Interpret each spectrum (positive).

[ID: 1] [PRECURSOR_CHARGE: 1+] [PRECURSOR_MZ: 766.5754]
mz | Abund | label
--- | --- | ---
95.0853 | 66 | C7H11+
116.1066 | 463 | C6H14NO+
119.0851 | 78 | C9H11+
123.1164 | 89 | C9H15+
129.0542 | 55 | C6H9O3+
133.1007 | 59 | C10H13+
144.1378 | 82 | C8H18NO+
184.0726 | 999 | C5H15NO4P+
185.0762 | 122 | 
186.0770 | 127 | 
203.1786 | 85 | C15H23+
264.2677 | 122 | C18H34N+
308.3304 | 107 | C21H42N+
361.2724 | 425 | C23H37O3+
368.3508 | 102 | C23H46NO2+
389.3037 | 163 | C25H41O3+
406.3066 | 154 | 
625.5140 | 74 | 
Annotation: Tentative composition C44H81NO7P+. Class: Glycerophospholipids. tR 61.0 min.

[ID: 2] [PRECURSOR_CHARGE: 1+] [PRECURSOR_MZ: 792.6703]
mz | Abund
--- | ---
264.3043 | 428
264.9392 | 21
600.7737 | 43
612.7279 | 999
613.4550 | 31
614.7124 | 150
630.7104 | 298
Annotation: Ion formula C48H90NO7+; adduct and structure open. A better scan would help confirm this. Some main peaks are unassigned, so the spectrum may be mixed. tR 61.9 min.

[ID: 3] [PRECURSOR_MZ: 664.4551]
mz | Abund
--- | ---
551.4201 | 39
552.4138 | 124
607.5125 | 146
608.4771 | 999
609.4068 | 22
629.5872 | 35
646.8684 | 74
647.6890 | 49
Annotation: Tentative composition C42H64O4P+. What was isolated is the M+1 isotope of that ion. tR 62.7 min.

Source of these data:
Organism: Homo sapiens
Instrument: LTQ Orbitrap Velos
Time: 24 h
Material: primary lung fibroblasts
Treatment: icMERS-CoV infection
Method: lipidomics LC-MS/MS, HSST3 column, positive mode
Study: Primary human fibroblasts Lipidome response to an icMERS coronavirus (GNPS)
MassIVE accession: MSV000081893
